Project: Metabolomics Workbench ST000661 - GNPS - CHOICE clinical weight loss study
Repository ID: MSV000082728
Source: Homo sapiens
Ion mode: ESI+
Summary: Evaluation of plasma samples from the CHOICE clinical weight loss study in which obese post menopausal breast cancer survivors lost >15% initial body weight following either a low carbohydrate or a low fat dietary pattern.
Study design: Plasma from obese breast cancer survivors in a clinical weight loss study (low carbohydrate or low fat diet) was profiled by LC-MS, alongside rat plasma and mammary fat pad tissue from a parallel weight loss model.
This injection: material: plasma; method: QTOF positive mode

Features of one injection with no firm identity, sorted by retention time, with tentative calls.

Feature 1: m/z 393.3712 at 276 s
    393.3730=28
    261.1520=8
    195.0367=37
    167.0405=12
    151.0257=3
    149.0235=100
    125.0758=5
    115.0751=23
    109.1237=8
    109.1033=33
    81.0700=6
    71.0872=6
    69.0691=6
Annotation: Fragments with one fitting formula: 81.0700 C6H9+, 69.0691 C5H9+.

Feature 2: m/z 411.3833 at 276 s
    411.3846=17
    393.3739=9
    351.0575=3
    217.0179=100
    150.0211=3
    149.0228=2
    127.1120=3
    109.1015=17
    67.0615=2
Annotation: Tentative composition C26H51O3+. Much of the strong signal is not assigned to this ion.

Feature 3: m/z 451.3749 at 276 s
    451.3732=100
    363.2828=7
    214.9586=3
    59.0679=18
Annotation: Tentative composition C26H52NaO4+. This ion alone may not settle the call.

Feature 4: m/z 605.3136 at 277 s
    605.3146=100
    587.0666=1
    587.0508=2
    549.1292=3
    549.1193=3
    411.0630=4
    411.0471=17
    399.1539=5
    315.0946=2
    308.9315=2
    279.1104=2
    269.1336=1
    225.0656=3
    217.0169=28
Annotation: [M+H]+ of C33H50O6P2; best candidate, uncertain: Bis (2,4-di-tert-butylphenyl) pentaerythritol diphosphite, CC(C)(C)c1ccc(OP2OCC3(CO2)COP(Oc2ccc(C(C)(C)C)cc2C(C)(C)C)OC3)c(C(C)(C)C)c1.

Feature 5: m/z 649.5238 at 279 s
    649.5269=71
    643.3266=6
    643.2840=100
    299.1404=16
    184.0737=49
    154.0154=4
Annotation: Tentative composition C35H74N2O6P+. A better scan would help confirm this.

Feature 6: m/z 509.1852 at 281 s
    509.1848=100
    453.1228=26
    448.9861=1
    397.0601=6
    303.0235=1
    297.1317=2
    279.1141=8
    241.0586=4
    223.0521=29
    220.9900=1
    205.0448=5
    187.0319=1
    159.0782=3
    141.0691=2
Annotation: Likely metal adduct ion. (p = 0.66)

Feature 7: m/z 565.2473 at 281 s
    565.2473=100 precursor
    509.1846=73 C25H35O7P2+
    453.1228=19 C21H27O7P2+
    397.0599=5 C17H19O7P2+
    371.0536=6
    335.1769=10 C19H28O3P+
    297.1267=2
    279.1142=16 C15H20O3P+
    271.2055=7 C19H27O+
    243.1723=2
    241.0629=3
    223.0518=24 C11H12O3P+
    215.1437=4 C15H19O+
    205.0407=2
Annotation: Tentative composition C29H43O7P2+. (p = 0.58)

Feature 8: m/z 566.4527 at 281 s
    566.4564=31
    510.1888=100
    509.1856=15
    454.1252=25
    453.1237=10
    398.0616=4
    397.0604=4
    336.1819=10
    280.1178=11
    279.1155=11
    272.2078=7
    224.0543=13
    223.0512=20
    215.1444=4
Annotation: Tentative composition C30H65NO6P+.
